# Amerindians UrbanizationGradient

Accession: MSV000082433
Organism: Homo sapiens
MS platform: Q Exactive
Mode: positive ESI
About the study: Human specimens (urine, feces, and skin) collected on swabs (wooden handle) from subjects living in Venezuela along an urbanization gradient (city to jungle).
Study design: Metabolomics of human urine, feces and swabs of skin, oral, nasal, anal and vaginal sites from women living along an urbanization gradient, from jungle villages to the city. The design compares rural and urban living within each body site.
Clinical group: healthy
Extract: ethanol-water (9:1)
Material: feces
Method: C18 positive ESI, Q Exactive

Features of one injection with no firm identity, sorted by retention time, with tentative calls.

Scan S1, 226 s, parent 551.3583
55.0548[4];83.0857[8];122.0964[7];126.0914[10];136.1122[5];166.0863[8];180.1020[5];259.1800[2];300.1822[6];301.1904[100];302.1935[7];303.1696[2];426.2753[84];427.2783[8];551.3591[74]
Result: Ion formula probably C32H47N4O4+.
Peak formulas, by exact mass: m/z 551.3591 C32H47N4O4+ (precursor); m/z 426.2753 C25H36N3O3+; m/z 301.1904 C18H25N2O2+; m/z 180.1020 C10H14NO2+; m/z 166.0863 C9H12NO2+; m/z 136.1122 C9H14N+; m/z 126.0914 C7H12NO+; m/z 122.0964 C8H12N+; m/z 83.0857 C6H11+

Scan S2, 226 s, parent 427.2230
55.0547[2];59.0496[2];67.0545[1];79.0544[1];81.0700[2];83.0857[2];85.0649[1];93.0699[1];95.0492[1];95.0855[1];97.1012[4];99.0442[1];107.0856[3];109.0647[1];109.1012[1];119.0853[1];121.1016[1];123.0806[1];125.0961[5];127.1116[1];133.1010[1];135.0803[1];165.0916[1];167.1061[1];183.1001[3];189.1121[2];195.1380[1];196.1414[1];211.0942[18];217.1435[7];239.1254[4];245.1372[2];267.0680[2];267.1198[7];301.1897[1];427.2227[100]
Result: Fragments with one fitting formula: 119.0853 C9H11+, 107.0856 C8H11+, 97.1012 C7H13+, 95.0855 C7H11+, 93.0699 C7H9+, 83.0857 C6H11+, 81.0700 C6H9+, 79.0544 C6H7+, 67.0545 C5H7+, 59.0496 C3H7O+, 55.0547 C4H7+. Formula: undetermined. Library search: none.

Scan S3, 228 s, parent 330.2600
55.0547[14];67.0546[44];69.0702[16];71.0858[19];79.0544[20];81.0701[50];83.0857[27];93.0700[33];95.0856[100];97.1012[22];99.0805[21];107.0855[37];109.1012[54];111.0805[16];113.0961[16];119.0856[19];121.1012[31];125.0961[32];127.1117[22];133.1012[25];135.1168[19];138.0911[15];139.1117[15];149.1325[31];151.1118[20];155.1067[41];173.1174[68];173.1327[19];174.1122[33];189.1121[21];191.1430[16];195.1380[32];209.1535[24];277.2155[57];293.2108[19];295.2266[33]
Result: Fragments with one fitting formula: 119.0856 C9H11+, 109.1012 C8H13+, 107.0855 C8H11+, 97.1012 C7H13+, 95.0856 C7H11+, 93.0700 C7H9+, 83.0857 C6H11+, 81.0701 C6H9+, 79.0544 C6H7+, 71.0858 C5H11+, 69.0702 C5H9+, 67.0546 C5H7+, 55.0547 C4H7+. Formula: undetermined. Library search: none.

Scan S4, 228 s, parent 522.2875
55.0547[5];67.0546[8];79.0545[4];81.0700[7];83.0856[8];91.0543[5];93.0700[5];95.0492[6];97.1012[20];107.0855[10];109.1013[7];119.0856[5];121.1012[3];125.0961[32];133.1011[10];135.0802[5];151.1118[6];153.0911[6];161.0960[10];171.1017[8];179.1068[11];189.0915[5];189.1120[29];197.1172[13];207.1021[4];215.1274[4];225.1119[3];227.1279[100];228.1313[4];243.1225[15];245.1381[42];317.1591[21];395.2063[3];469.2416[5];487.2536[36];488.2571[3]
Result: Ion formula probably C24H44NO11+.
Peak formulas, by exact mass: m/z 487.2536 C24H39O10+ loss of H2O + NH3; m/z 469.2416 C24H37O9+ loss of 2 H2O + NH3; m/z 317.1591 C15H25O7+; m/z 245.1381 C12H21O5+; m/z 243.1225 C12H19O5+; m/z 227.1279 C12H19O4+; m/z 207.1021 C12H15O3+; m/z 197.1172 C11H17O3+; m/z 189.1120 C9H17O4+; m/z 189.0915 C12H13O2+; m/z 179.1068 C11H15O2+; m/z 171.1017 C9H15O3+; m/z 161.0960 C11H13O+; m/z 153.0911 C9H13O2+; m/z 151.1118 C10H15O+; m/z 135.0802 C9H11O+; m/z 119.0856 C9H11+; m/z 109.1013 C8H13+; m/z 107.0855 C8H11+; m/z 97.1012 C7H13+; m/z 95.0492 C6H7O+; m/z 93.0700 C7H9+; m/z 91.0543 C7H7+; m/z 83.0856 C6H11+; m/z 81.0700 C6H9+; m/z 67.0546 C5H7+; m/z 55.0547 C4H7+

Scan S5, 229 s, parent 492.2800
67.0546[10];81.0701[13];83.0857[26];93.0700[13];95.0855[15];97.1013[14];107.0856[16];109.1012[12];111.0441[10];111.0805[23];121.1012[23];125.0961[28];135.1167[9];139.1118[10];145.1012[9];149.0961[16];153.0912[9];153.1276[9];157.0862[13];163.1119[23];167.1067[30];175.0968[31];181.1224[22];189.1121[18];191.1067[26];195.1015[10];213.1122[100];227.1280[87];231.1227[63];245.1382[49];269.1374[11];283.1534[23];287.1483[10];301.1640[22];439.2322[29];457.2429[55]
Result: Ion formula probably C23H42NO10+.
Peak formulas, by exact mass: m/z 457.2429 C23H37O9+ loss of H2O + NH3; m/z 439.2322 C23H35O8+ loss of 2 H2O + NH3; m/z 301.1640 C15H25O6+; m/z 287.1483 C14H23O6+; m/z 283.1534 C15H23O5+; m/z 269.1374 C14H21O5+; m/z 245.1382 C12H21O5+; m/z 231.1227 C11H19O5+; m/z 227.1280 C12H19O4+; m/z 213.1122 C11H17O4+; m/z 195.1015 C11H15O3+; m/z 191.1067 C12H15O2+; m/z 189.1121 C9H17O4+; m/z 181.1224 C11H17O2+; m/z 175.0968 C8H15O4+; m/z 167.1067 C10H15O2+; m/z 163.1119 C11H15O+; m/z 157.0862 C8H13O3+; m/z 153.1276 C10H17O+; m/z 153.0912 C9H13O2+; m/z 149.0961 C10H13O+; m/z 145.1012 C11H13+; m/z 139.1118 C9H15O+; m/z 111.0805 C7H11O+; m/z 111.0441 C6H7O2+; m/z 109.1012 C8H13+; m/z 107.0856 C8H11+; m/z 97.1013 C7H13+; m/z 95.0855 C7H11+; m/z 93.0700 C7H9+; m/z 83.0857 C6H11+; m/z 81.0701 C6H9+; m/z 67.0546 C5H7+

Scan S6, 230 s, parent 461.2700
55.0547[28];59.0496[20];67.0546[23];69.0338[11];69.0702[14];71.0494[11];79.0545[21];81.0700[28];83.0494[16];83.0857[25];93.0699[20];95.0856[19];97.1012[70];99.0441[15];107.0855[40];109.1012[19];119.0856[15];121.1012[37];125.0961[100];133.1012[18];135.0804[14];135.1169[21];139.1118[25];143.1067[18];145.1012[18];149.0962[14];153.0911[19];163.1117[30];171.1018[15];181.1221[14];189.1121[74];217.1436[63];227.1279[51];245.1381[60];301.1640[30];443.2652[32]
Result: Ion formula probably C23H41O9+.
Peak formulas, by exact mass: m/z 443.2652 C23H39O8+ loss of H2O; m/z 301.1640 C15H25O6+; m/z 245.1381 C12H21O5+; m/z 227.1279 C12H19O4+; m/z 217.1436 C11H21O4+; m/z 189.1121 C9H17O4+; m/z 181.1221 C11H17O2+; m/z 171.1018 C9H15O3+; m/z 163.1117 C11H15O+; m/z 153.0911 C9H13O2+; m/z 149.0962 C10H13O+; m/z 145.1012 C11H13+; m/z 143.1067 C8H15O2+; m/z 139.1118 C9H15O+; m/z 135.0804 C9H11O+; m/z 119.0856 C9H11+; m/z 109.1012 C8H13+; m/z 107.0855 C8H11+; m/z 99.0441 C5H7O2+; m/z 97.1012 C7H13+; m/z 95.0856 C7H11+; m/z 93.0699 C7H9+; m/z 83.0857 C6H11+; m/z 83.0494 C5H7O+; m/z 81.0700 C6H9+; m/z 79.0545 C6H7+; m/z 71.0494 C4H7O+; m/z 69.0702 C5H9+; m/z 69.0338 C4H5O+; m/z 67.0546 C5H7+; m/z 59.0496 C3H7O+; m/z 55.0547 C4H7+

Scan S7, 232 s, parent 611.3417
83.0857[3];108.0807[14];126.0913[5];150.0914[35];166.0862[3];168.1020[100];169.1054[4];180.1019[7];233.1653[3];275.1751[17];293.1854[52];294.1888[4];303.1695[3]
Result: Ion formula probably C33H47N4O7+. Class: Tetrapyrroles and derivatives.
Peak formulas, by exact mass: m/z 293.1854 C16H25N2O3+; m/z 275.1751 C16H23N2O2+; m/z 180.1019 C10H14NO2+; m/z 168.1020 C9H14NO2+; m/z 150.0914 C9H12NO+; m/z 126.0913 C7H12NO+; m/z 108.0807 C7H10N+

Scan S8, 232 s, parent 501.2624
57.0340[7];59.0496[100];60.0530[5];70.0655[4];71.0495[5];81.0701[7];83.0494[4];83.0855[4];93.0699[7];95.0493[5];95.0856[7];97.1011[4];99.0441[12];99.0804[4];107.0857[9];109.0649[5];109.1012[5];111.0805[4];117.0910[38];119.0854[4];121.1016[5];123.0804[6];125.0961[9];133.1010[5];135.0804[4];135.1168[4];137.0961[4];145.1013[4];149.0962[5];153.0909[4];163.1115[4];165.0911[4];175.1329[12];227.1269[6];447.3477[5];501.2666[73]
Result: Ion formula probably C32H37O5+.
Peak formulas, by exact mass: m/z 501.2666 C32H37O5+ (precursor); m/z 227.1269 C12H19O4+; m/z 175.1329 C9H19O3+; m/z 163.1115 C11H15O+; m/z 153.0909 C9H13O2+; m/z 149.0962 C10H13O+; m/z 135.0804 C9H11O+; m/z 123.0804 C8H11O+; m/z 119.0854 C9H11+; m/z 117.0910 C6H13O2+; m/z 109.1012 C8H13+; m/z 109.0649 C7H9O+; m/z 107.0857 C8H11+; m/z 99.0804 C6H11O+; m/z 99.0441 C5H7O2+; m/z 95.0856 C7H11+; m/z 95.0493 C6H7O+; m/z 93.0699 C7H9+; m/z 81.0701 C6H9+; m/z 71.0495 C4H7O+; m/z 59.0496 C3H7O+; m/z 57.0340 C3H5O+

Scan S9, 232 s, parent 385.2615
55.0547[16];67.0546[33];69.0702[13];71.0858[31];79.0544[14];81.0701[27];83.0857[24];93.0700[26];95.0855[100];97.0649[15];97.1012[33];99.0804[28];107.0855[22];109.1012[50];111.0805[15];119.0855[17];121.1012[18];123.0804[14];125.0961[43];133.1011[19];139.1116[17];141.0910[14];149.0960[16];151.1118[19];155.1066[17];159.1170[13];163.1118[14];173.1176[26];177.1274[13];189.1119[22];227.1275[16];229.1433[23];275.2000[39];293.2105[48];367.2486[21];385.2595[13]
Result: Fragments with one fitting formula: 159.1170 C12H15+, 119.0855 C9H11+, 109.1012 C8H13+, 107.0855 C8H11+, 97.1012 C7H13+, 95.0855 C7H11+, 93.0700 C7H9+, 83.0857 C6H11+, 81.0701 C6H9+, 79.0544 C6H7+, 71.0858 C5H11+, 69.0702 C5H9+, 67.0546 C5H7+, 55.0547 C4H7+. Ranked ion formulas (unconfirmed): C20H38N2O3P+ (87% of fragment height). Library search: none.

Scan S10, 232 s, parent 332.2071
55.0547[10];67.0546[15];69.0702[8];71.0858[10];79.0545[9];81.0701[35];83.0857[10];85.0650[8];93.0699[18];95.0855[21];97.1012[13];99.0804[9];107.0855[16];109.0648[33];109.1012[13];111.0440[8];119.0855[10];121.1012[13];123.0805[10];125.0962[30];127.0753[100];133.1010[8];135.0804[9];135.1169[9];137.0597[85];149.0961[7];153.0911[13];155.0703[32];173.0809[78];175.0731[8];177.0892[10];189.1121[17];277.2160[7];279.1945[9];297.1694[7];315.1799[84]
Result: Likely formula C16H26O6 ([M+NH4]+, ion C16H30NO6+). A better scan would help confirm this.
Peak formulas, by exact mass: m/z 315.1799 C16H27O6+ loss of NH3; m/z 297.1694 C16H25O5+ loss of H2O + NH3; m/z 189.1121 C9H17O4+; m/z 173.0809 C8H13O4+; m/z 155.0703 C8H11O3+; m/z 153.0911 C9H13O2+; m/z 149.0961 C10H13O+; m/z 137.0597 C8H9O2+; m/z 135.0804 C9H11O+; m/z 127.0753 C7H11O2+; m/z 123.0805 C8H11O+; m/z 119.0855 C9H11+; m/z 111.0440 C6H7O2+; m/z 109.1012 C8H13+; m/z 109.0648 C7H9O+; m/z 107.0855 C8H11+; m/z 99.0804 C6H11O+; m/z 97.1012 C7H13+; m/z 95.0855 C7H11+; m/z 93.0699 C7H9+; m/z 85.0650 C5H9O+; m/z 83.0857 C6H11+; m/z 81.0701 C6H9+; m/z 79.0545 C6H7+; m/z 71.0858 C5H11+; m/z 69.0702 C5H9+; m/z 67.0546 C5H7+; m/z 55.0547 C4H7+

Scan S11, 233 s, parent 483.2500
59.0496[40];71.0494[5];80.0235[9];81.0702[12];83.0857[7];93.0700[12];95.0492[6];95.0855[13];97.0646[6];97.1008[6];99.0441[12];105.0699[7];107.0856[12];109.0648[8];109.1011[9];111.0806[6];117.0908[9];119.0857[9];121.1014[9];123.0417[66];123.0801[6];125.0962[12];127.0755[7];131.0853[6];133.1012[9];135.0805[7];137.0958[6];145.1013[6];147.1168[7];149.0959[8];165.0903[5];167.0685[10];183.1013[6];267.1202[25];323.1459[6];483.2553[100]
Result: Fragments with one fitting formula: 147.1168 C11H15+, 145.1013 C11H13+, 131.0853 C10H11+, 119.0857 C9H11+, 109.1011 C8H13+, 107.0856 C8H11+, 105.0699 C8H9+, 97.1008 C7H13+, 95.0855 C7H11+, 93.0700 C7H9+, 83.0857 C6H11+, 81.0702 C6H9+, 80.0235 C3H2N3+, 59.0496 C3H7O+. Formula: undetermined. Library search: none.

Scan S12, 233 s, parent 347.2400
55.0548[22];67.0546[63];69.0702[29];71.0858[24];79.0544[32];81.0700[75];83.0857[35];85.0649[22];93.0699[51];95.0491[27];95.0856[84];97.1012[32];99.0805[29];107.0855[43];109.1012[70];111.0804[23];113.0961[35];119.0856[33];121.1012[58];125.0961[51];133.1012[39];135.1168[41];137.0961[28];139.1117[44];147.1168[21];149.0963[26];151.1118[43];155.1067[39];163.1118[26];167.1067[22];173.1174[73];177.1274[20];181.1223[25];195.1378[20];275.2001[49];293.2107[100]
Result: Likely formula C18H34O6 ([M+H]+, ion C18H35O6+). A better scan would help confirm this.
Peak formulas, by exact mass: m/z 293.2107 C18H29O3+ loss of 3 H2O; m/z 275.2001 C18H27O2+ loss of H8O4; m/z 181.1223 C11H17O2+; m/z 177.1274 C12H17O+; m/z 173.1174 C9H17O3+; m/z 167.1067 C10H15O2+; m/z 163.1118 C11H15O+; m/z 155.1067 C9H15O2+; m/z 151.1118 C10H15O+; m/z 149.0963 C10H13O+; m/z 147.1168 C11H15+; m/z 139.1117 C9H15O+; m/z 137.0961 C9H13O+; m/z 119.0856 C9H11+; m/z 113.0961 C7H13O+; m/z 111.0804 C7H11O+; m/z 109.1012 C8H13+; m/z 107.0855 C8H11+; m/z 99.0805 C6H11O+; m/z 97.1012 C7H13+; m/z 95.0856 C7H11+; m/z 95.0491 C6H7O+; m/z 93.0699 C7H9+; m/z 85.0649 C5H9O+; m/z 83.0857 C6H11+; m/z 81.0700 C6H9+; m/z 79.0544 C6H7+; m/z 71.0858 C5H11+; m/z 69.0702 C5H9+; m/z 67.0546 C5H7+; m/z 55.0548 C4H7+

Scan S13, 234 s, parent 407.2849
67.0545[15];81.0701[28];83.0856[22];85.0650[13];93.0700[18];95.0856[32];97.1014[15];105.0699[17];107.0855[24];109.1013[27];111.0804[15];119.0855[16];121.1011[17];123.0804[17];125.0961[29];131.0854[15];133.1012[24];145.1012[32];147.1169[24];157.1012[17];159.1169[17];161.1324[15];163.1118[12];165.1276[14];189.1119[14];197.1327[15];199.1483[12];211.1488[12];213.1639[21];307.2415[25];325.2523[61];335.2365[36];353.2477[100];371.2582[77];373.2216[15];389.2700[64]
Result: Fragments with one fitting formula: 161.1324 C12H17+, 159.1169 C12H15+, 157.1012 C12H13+, 147.1169 C11H15+, 145.1012 C11H13+, 131.0854 C10H11+, 119.0855 C9H11+, 109.1013 C8H13+, 107.0855 C8H11+, 105.0699 C8H9+, 97.1014 C7H13+, 95.0856 C7H11+, 93.0700 C7H9+, 83.0856 C6H11+, 81.0701 C6H9+, 67.0545 C5H7+. Formula: undetermined. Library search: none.

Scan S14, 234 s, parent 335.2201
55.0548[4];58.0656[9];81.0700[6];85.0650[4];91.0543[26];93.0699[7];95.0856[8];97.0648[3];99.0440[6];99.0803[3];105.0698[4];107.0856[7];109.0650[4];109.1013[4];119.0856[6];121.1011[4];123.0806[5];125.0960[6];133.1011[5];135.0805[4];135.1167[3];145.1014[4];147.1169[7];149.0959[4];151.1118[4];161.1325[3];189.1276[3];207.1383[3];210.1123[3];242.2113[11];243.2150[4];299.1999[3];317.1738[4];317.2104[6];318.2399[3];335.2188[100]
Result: Mass differences fit H2O to 317.2104, 2 H2O to 299.1999. Fragments with one fitting formula: 161.1325 C12H17+, 147.1169 C11H15+, 145.1014 C11H13+, 119.0856 C9H11+, 109.1013 C8H13+, 107.0856 C8H11+, 105.0698 C8H9+, 95.0856 C7H11+, 93.0699 C7H9+, 91.0543 C7H7+, 81.0700 C6H9+, 58.0656 C3H8N+, 55.0548 C4H7+. Formula: undetermined. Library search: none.

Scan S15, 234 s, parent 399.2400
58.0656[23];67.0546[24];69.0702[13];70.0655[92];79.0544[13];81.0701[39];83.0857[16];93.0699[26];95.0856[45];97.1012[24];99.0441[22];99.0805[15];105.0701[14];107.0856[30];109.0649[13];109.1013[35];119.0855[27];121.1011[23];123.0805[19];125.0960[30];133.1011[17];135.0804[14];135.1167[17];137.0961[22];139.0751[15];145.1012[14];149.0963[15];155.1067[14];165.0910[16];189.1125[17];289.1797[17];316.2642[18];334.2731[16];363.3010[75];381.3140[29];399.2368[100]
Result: Fragments with one fitting formula: 145.1012 C11H13+, 119.0855 C9H11+, 109.1013 C8H13+, 107.0856 C8H11+, 105.0701 C8H9+, 97.1012 C7H13+, 95.0856 C7H11+, 93.0699 C7H9+, 83.0857 C6H11+, 81.0701 C6H9+, 79.0544 C6H7+, 70.0655 C4H8N+, 69.0702 C5H9+, 67.0546 C5H7+, 58.0656 C3H8N+. Formula: undetermined. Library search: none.
